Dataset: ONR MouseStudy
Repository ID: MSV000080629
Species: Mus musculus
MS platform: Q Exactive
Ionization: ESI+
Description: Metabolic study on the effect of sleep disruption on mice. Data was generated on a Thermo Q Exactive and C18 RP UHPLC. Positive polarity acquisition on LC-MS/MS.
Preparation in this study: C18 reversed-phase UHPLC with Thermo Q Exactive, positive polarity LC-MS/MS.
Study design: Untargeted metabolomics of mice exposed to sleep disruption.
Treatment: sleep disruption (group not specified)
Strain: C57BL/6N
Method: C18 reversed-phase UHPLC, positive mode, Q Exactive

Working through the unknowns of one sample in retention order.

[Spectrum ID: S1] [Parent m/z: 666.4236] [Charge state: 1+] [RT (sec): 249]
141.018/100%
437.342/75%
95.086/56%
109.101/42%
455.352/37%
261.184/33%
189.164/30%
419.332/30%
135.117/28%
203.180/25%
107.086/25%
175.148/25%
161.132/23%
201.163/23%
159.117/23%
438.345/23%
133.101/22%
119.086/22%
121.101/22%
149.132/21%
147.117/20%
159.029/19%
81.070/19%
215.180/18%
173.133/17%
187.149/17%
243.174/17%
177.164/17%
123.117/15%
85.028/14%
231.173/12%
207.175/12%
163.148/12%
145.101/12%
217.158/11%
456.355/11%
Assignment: Tentatively CC1(C)CCC2(C(=O)O)CCC3(C)C(=CCC4C5(C)CCC(OC6OC(C(=O)O)C(O)C(O)C6O)C(C)(CO)C5CCC43C)C2C1 or a related isomer (C36H56O10, [M+NH4]+). Class: Prenol lipids.
Peak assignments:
  455.352 C30H47O3+
  437.342 C30H45O2+
  261.184 C17H25O2+
  243.174 C17H23O+
  231.173 C16H23O+
  217.158 C15H21O+
  215.180 C16H23+
  207.175 C14H23O+
  203.180 C15H23+
  201.163 C15H21+
  189.164 C14H21+
  187.149 C14H19+
  177.164 C13H21+
  175.148 C13H19+
  173.133 C13H17+
  163.148 C12H19+
  161.132 C12H17+
  159.117 C12H15+
  159.029 C6H7O5+
  149.132 C11H17+
  147.117 C11H15+
  145.101 C11H13+
  141.018 C6H5O4+
  135.117 C10H15+
  133.101 C10H13+
  123.117 C9H15+
  119.086 C9H11+
  109.101 C8H13+
  107.086 C8H11+
  95.086 C7H11+
  85.028 C4H5O2+
  81.070 C6H9+
Candidates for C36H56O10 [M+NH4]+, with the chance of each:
  Tragopogonsaponin A, CC1(C)CCC2(C(=O)O)C(O)CC3(C)C(=CCC4C5(C)CCC(OC6OC(C(=O)O)C(O)C(O)C6O)C(C)(C)C5CCC43C)C2C1 (11%)
  CC1(C)CCC2(C(=O)O)CCC3(C)C(=CCC4C5(C)CCC(OC6OC(C(=O)O)C(O)C(O)C6O)C(C)(CO)C5CCC43C)C2C1 (5%)
  CC1(C)CCC23CCC4(C)C5(C)CCC6C(C)(C)C(OC7OC(C(=O)O)C(O)C(O)C7O)CCC6(C)C5CC(O)C4(OC2=O)C3C1 (4%)
  not listed (80%)

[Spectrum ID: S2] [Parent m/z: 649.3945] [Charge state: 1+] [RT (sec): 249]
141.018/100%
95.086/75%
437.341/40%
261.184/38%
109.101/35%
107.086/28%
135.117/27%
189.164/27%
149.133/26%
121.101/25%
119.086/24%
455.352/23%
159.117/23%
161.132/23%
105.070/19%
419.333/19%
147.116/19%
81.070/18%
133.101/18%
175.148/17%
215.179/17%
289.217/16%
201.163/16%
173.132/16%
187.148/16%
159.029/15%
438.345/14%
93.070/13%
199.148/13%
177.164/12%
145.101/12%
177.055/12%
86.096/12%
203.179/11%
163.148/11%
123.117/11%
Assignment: Low-mass fragments fit 173.132 C13H17+, 163.148 C12H19+, 161.132 C12H17+, 159.117 C12H15+, 149.133 C11H17+, 147.116 C11H15+, 145.101 C11H13+, 135.117 C10H15+, 133.101 C10H13+, 123.117 C9H15+, 119.086 C9H11+, 109.101 C8H13+, 107.086 C8H11+, 105.070 C8H9+, 95.086 C7H11+, 93.070 C7H9+, 86.096 C5H12N+, 81.070 C6H9+.

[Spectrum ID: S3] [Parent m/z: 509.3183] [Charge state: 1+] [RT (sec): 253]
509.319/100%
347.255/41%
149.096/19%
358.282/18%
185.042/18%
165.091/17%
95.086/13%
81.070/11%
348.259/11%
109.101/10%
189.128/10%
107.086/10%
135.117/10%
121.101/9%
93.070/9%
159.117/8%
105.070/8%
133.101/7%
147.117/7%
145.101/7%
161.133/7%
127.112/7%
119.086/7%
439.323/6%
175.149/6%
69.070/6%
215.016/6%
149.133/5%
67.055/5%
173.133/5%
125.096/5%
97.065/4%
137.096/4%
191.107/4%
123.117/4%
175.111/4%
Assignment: Low-mass fragments fit 173.133 C13H17+, 161.133 C12H17+, 159.117 C12H15+, 149.133 C11H17+, 149.096 C10H13O+, 147.117 C11H15+, 145.101 C11H13+, 135.117 C10H15+, 133.101 C10H13+, 127.112 C8H15O+, 125.096 C8H13O+, 123.117 C9H15+, 119.086 C9H11+, 109.101 C8H13+, 107.086 C8H11+, 105.070 C8H9+, 97.065 C6H9O+, 95.086 C7H11+, 93.070 C7H9+, 81.070 C6H9+, 69.070 C5H9+, 67.055 C5H7+.
